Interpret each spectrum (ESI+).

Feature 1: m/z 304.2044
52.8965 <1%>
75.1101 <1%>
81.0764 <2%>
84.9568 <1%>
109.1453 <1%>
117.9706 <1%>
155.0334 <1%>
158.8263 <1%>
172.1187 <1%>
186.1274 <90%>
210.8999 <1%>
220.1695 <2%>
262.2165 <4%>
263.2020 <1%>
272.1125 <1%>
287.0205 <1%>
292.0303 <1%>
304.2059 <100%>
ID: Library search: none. Formula candidates: C22H26N+, score 0.79. Elutes at 20.7 min.

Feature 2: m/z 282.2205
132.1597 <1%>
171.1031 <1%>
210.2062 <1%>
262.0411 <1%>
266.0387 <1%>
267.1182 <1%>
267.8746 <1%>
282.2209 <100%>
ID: Best ion formula, uncertain: C20H28N+. This scan alone may not settle the call. Elutes at 20.8 min.

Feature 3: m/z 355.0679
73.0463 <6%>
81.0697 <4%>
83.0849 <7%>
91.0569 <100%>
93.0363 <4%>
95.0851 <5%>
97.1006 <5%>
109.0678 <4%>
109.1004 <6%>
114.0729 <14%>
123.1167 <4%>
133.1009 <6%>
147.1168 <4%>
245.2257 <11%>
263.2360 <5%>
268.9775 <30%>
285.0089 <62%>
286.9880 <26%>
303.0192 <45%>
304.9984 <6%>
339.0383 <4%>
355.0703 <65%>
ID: Reads as siloxane background ion. This scan alone may not settle the call. (p = 0.93). Elutes at 20.9 min.

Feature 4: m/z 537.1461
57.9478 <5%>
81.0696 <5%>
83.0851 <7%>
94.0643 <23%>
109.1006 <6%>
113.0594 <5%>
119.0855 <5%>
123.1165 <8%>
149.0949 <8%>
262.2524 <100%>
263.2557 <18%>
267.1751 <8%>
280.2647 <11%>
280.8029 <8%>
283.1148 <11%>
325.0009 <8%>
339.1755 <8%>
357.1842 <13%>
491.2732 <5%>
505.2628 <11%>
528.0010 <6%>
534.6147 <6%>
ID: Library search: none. Formula: undetermined. By mass alone: 123.1165 C9H15+, 119.0855 C9H11+, 113.0594 C6H9O2+, 109.1006 C8H13+, 94.0643 C6H8N+, 83.0851 C6H11+, 81.0696 C6H9+. Elutes at 20.9 min.

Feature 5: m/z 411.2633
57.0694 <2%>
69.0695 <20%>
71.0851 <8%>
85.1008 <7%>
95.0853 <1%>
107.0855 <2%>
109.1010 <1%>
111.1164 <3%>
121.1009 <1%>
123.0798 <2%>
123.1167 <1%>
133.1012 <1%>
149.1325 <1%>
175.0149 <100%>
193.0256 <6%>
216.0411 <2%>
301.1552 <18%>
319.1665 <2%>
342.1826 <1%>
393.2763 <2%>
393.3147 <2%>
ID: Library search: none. Formula candidates: C23H40O4P+, score 0.14. By mass alone: 85.1008 C6H13+, 71.0851 C5H11+, 69.0695 C5H9+. Elutes at 21.0 min.

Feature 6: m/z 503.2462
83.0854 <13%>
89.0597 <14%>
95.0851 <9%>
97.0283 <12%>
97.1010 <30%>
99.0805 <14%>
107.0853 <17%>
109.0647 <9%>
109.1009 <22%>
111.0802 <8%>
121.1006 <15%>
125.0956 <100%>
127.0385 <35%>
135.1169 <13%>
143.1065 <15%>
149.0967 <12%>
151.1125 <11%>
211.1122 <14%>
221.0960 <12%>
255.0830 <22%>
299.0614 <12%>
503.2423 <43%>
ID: Best ion formula, uncertain: C24H39O11+. (p = 0.63). Elutes at 21.0 min.
Annotated peaks: 83.0854: C6H11+; 89.0597: C4H9O2+; 95.0851: C7H11+; 97.0283: C5H5O2+; 97.1010: C7H13+; 99.0805: C6H11O+; 107.0853: C8H11+; 109.0647: C7H9O+; 109.1009: C8H13+; 111.0802: C7H11O+; 121.1006: C9H13+; 125.0956: C8H13O+; 127.0385: C6H7O3+; 135.1169: C10H15+; 143.1065: C8H15O2+; 221.0960: C16H13O+; 503.2423: C24H39O11+ precursor

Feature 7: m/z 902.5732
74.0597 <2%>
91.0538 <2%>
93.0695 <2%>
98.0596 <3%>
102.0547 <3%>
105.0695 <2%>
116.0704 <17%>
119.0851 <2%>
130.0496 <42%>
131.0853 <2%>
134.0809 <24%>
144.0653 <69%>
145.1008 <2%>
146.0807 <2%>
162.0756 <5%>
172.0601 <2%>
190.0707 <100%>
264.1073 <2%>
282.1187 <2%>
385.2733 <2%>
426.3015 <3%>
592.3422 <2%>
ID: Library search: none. Formula: undetermined. By mass alone: 162.0756 C6H12NO4+, 144.0653 C6H10NO3+, 134.0809 C5H12NO3+, 130.0496 C5H8NO3+, 116.0704 C5H10NO2+. Elutes at 21.0 min.

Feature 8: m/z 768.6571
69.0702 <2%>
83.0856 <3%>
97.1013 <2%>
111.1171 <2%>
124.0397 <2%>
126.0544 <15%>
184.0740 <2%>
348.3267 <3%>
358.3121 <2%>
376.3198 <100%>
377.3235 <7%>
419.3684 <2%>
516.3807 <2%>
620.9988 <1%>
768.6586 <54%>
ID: Best ion formula, uncertain: C48H86N3O4+. (p = 0.57). Elutes at 21.1 min.
Annotated peaks: 126.0544: C6H8NO2+; 376.3198: C24H42NO2+; 768.6586: C48H86N3O4+ precursor

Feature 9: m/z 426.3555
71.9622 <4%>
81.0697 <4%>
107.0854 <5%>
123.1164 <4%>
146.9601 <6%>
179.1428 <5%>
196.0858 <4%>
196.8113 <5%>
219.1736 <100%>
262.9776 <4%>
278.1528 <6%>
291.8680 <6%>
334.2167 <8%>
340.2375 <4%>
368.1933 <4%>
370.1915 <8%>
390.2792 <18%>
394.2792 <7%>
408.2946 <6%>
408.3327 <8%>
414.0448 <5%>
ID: Best ion formula, uncertain: C25H48NO4+. (p = 0.83). Elutes at 21.1 min.
Annotated peaks: 81.0697: C6H9+; 107.0854: C8H11+; 179.1428: C12H19O+; 219.1736: C15H23O+

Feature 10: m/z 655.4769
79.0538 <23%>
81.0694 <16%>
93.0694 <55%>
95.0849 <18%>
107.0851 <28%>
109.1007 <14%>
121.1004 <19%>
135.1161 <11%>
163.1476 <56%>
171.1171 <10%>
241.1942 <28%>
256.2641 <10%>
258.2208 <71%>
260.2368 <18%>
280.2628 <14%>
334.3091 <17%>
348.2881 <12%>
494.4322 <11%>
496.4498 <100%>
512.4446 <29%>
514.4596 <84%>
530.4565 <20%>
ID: Ion C36H68N2O6P+, likely [M+H]+ of C36H67N2O6P; structure open. (p = 0.87). Elutes at 21.1 min.
Annotated peaks: 79.0538: C6H7+; 81.0694: C6H9+; 93.0694: C7H9+; 95.0849: C7H11+; 107.0851: C8H11+; 109.1007: C8H13+; 121.1004: C9H13+; 135.1161: C10H15+; 163.1476: C12H19+; 171.1171: C13H15+; 241.1942: C18H25+; 258.2208: C18H28N+; 260.2368: C18H30N+; 280.2628: C18H34NO+; 334.3091: C22H40NO+; 348.2881: C22H38NO2+; 494.4322: C27H61NO4P+; 496.4498: C34H58NO+; 512.4446: C34H58NO2+; 514.4596: C34H60NO2+; 530.4565: C34H60NO3+

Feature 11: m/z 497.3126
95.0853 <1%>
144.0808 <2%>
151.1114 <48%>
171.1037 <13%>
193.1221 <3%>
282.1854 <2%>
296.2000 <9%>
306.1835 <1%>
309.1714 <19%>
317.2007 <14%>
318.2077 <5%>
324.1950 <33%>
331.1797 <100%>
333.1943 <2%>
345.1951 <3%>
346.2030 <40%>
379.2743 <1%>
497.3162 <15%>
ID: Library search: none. Formula candidates: C33H41N2O2+, score 0.17. By mass alone: 151.1114 C10H15O+. Elutes at 21.2 min.

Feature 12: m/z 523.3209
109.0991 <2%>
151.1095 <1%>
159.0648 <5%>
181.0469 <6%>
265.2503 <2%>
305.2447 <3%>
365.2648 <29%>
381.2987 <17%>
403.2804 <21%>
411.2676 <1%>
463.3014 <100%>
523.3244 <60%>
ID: Ion C27H48NaO8+, likely [M+Na]+ of C27H48O8; structure open. (p = 1.00). Elutes at 21.2 min.
Ranked candidates for C27H48O8 [M+Na]+: 2,3-diacetyloxypropyl 12-acetyloxyoctadecanoate, CCCCCCC(CCCCCCCCCCC(=O)OCC(COC(C)=O)OC(C)=O)OC(C)=O: 30%; 1,3-diacetyloxypropan-2-yl 12-acetyloxyoctadecanoate, CCCCCCC(CCCCCCCCCCC(=O)OC(COC(C)=O)COC(C)=O)OC(C)=O: 13%; CCCCCCCC(CCCCCCCCCC(=O)OCC(COC(C)=O)OC(C)=O)OC(C)=O: 10%; 2,3-diacetyloxypropyl 10-acetyloxyoctadecanoate, CCCCCCCCC(CCCCCCCCC(=O)OCC(COC(C)=O)OC(C)=O)OC(C)=O: 5%; 2,3-diacetyloxypropyl 3-acetyloxyoctadecanoate, CCCCCCCCCCCCCCCC(CC(=O)OCC(COC(C)=O)OC(C)=O)OC(C)=O: 4%; something else: 38%
Annotated peaks: 159.0648: C7H11O4+; 181.0469: C7H10NaO4+; 365.2648: C20H38NaO4+; 381.2987: C23H41O4+; 403.2804: C23H40NaO4+; 463.3014: C25H44NaO6+ loss of C2H4O2; 523.3244: C27H48NaO8+ precursor

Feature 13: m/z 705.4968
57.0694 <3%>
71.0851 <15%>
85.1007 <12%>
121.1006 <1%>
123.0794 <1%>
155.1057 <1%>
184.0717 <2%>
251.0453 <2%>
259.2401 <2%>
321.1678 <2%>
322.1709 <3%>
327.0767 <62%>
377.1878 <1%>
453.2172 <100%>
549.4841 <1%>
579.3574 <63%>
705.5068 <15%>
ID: Best ion formula, uncertain: C45H70O4P+. Class: Organic phosphoric acids and derivatives. (p = 0.67). Elutes at 21.3 min.
Ranked candidates for C45H69O4P [M+H]+: tris(2-nonylphenyl) phosphate, CCCCCCCCCc1ccccc1OP(=O)(Oc1ccccc1CCCCCCCCC)Oc1ccccc1CCCCCCCCC: 9%; tris[2-(7-methyloctyl)phenyl] phosphate, CC(C)CCCCCCc1ccccc1OP(=O)(Oc1ccccc1CCCCCCC(C)C)Oc1ccccc1CCCCCCC(C)C: 7%; tris(4-nonylphenyl) phosphate, CCCCCCCCCc1ccc(OP(=O)(Oc2ccc(CCCCCCCCC)cc2)Oc2ccc(CCCCCCCCC)cc2)cc1: 7%; CCCCCCC(C)(C)c1ccc(OP(=O)(Oc2ccc(C(C)(C)CCCCCC)cc2)Oc2ccc(C(C)(C)CCCCCC)cc2)cc1 (in silico): 4%; something else: 73%
Annotated peaks: 71.0851: C5H11+; 85.1007: C6H13+; 327.0767: C18H16O4P+; 453.2172: C27H34O4P+; 579.3574: C36H52O4P+; 705.5068: C45H70O4P+ precursor

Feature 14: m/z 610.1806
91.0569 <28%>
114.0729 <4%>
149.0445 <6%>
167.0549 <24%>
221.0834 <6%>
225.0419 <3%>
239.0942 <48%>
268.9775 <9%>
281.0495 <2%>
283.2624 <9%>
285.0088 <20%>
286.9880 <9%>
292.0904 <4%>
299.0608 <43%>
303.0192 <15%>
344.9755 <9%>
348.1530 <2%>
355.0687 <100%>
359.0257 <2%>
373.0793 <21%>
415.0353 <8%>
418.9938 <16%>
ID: Reads as siloxane background ion. (p = 0.95). Elutes at 21.3 min.

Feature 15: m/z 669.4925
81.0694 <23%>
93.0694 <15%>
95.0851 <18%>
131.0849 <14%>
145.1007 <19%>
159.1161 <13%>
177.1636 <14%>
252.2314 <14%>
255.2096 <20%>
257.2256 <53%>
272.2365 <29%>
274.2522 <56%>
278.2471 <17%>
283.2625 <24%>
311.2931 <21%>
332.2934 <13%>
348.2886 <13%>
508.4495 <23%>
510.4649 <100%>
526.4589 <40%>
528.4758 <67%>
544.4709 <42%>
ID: Probably PE-Cer 35:4;O2, C37H69N2O6P, as [M+H]+. (p = 0.87). Elutes at 21.3 min.
Annotated peaks: 81.0694: C6H9+; 93.0694: C7H9+; 95.0851: C7H11+; 131.0849: C10H11+; 145.1007: C11H13+; 159.1161: C12H15+; 177.1636: C13H21+; 252.2314: C16H30NO+; 255.2096: C19H27+; 257.2256: C19H29+; 272.2365: C19H30N+; 274.2522: C19H32N+; 278.2471: C18H32NO+; 283.2625: C18H35O2+; 311.2931: C20H39O2+; 332.2934: C22H38NO+; 348.2886: C22H38NO2+; 508.4495: C35H58NO+; 510.4649: C35H60NO+; 526.4589: C35H60NO2+; 528.4758: C35H62NO2+; 544.4709: C35H62NO3+

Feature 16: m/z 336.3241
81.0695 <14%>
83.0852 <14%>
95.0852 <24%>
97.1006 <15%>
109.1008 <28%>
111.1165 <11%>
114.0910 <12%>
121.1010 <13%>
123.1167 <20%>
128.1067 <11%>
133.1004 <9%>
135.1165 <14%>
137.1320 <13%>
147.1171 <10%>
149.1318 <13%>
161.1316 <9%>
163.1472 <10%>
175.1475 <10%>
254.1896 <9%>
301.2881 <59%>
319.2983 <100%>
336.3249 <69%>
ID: A weak lead: FA 22:2 amide, C22H41NO, [M+H]+. (p = 0.55). Elutes at 21.3 min.
Annotated peaks: 81.0695: C6H9+; 83.0852: C6H11+; 95.0852: C7H11+; 97.1006: C7H13+; 109.1008: C8H13+; 111.1165: C8H15+; 114.0910: C6H12NO+; 121.1010: C9H13+; 123.1167: C9H15+; 128.1067: C7H14NO+; 133.1004: C10H13+; 135.1165: C10H15+; 137.1320: C10H17+; 147.1171: C11H15+; 149.1318: C11H17+; 161.1316: C12H17+; 163.1472: C12H19+; 175.1475: C13H19+; 301.2881: C22H37+ loss of H2O + NH3; 319.2983: C22H39O+ loss of NH3; 336.3249: C22H42NO+ precursor

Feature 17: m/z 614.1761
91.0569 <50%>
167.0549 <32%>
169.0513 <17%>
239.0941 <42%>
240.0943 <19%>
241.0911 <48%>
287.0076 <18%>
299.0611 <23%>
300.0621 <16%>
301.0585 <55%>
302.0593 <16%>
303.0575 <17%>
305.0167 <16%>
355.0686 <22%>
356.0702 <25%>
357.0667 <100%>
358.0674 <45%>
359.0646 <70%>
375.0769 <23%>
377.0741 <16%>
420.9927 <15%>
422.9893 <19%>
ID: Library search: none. Formula: undetermined. Elutes at 21.4 min.

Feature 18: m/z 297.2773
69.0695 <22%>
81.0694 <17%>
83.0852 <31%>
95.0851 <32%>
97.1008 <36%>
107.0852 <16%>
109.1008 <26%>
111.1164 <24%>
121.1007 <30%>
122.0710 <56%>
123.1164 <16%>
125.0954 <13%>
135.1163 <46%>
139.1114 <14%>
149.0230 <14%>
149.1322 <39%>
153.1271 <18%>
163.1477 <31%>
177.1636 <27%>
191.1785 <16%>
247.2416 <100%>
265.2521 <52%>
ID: A weak lead: FA 18:1 methyl ester, C19H36O2, [M+H]+. (p = 0.51). Elutes at 21.5 min.
Annotated peaks: 69.0695: C5H9+; 81.0694: C6H9+; 83.0852: C6H11+; 95.0851: C7H11+; 97.1008: C7H13+; 107.0852: C8H11+; 109.1008: C8H13+; 111.1164: C8H15+; 121.1007: C9H13+; 123.1164: C9H15+; 125.0954: C8H13O+; 135.1163: C10H15+; 139.1114: C9H15O+; 149.1322: C11H17+; 153.1271: C10H17O+; 163.1477: C12H19+; 247.2416: C18H31+ loss of CH6O2; 265.2521: C18H33O+ loss of CH4O

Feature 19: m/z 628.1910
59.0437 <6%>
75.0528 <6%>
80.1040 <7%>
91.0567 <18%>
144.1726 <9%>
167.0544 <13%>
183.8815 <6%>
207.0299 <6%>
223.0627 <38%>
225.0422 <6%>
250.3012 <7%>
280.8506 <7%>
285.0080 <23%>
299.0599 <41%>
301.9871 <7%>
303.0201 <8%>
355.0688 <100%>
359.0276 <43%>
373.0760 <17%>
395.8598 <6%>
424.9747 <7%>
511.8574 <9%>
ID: Reads as siloxane background ion. (p = 0.95). Elutes at 21.5 min.

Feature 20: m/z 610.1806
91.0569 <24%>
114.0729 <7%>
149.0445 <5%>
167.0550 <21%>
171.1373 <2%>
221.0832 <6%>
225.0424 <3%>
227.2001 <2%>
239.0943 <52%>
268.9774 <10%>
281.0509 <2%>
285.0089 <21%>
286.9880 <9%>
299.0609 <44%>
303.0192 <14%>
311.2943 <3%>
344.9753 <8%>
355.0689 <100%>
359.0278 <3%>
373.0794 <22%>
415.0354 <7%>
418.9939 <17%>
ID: Reads as siloxane background ion. (p = 0.95). Elutes at 21.6 min.

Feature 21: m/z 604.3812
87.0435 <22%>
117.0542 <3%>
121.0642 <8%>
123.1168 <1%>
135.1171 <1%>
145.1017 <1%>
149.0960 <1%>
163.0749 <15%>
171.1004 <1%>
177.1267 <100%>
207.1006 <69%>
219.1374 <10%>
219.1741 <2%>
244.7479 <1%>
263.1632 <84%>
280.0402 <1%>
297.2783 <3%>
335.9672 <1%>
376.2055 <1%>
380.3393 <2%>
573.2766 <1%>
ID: [M+NH4]+ of C34H50O8, probably Cc1cc(CCC(=O)OCCOCCOCCOC(=O)CCc2cc(C)c(O)c(C(C)(C)C)c2)cc(C(C)(C)C)c1O. (p = 0.84). Elutes at 21.7 min.
Ranked candidates for C34H50O8 [M+NH4]+: Cc1cc(CCC(=O)OCCOCCOCCOC(=O)CCc2cc(C)c(O)c(C(C)(C)C)c2)cc(C(C)(C)C)c1O: 84%; something else: 16%
Annotated peaks: 87.0435: C4H7O2+; 121.0642: C8H9O+; 163.0749: C10H11O2+; 177.1267: C12H17O+; 207.1006: C12H15O3+; 219.1374: C14H19O2+; 263.1632: C16H23O3+

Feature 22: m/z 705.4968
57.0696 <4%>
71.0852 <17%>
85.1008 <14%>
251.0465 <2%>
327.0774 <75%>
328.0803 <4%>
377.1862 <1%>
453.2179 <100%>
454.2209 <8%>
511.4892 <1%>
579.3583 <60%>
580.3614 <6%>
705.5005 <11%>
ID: Best ion formula, uncertain: C45H70O4P+. (p = 0.67). Elutes at 21.7 min.
Ranked candidates for C45H69O4P [M+H]+: tris(2-nonylphenyl) phosphate, CCCCCCCCCc1ccccc1OP(=O)(Oc1ccccc1CCCCCCCCC)Oc1ccccc1CCCCCCCCC: 9%; tris[2-(7-methyloctyl)phenyl] phosphate, CC(C)CCCCCCc1ccccc1OP(=O)(Oc1ccccc1CCCCCCC(C)C)Oc1ccccc1CCCCCCC(C)C: 7%; tris(4-nonylphenyl) phosphate, CCCCCCCCCc1ccc(OP(=O)(Oc2ccc(CCCCCCCCC)cc2)Oc2ccc(CCCCCCCCC)cc2)cc1: 7%; CCCCCCC(C)(C)c1ccc(OP(=O)(Oc2ccc(C(C)(C)CCCCCC)cc2)Oc2ccc(C(C)(C)CCCCCC)cc2)cc1 (in silico): 4%; something else: 73%
Annotated peaks: 71.0852: C5H11+; 85.1008: C6H13+; 327.0774: C18H16O4P+; 453.2179: C27H34O4P+; 579.3583: C36H52O4P+; 705.5005: C45H70O4P+ precursor

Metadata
Source given for the study: environmental samples
MS platform: LTQ Orbitrap Elite
This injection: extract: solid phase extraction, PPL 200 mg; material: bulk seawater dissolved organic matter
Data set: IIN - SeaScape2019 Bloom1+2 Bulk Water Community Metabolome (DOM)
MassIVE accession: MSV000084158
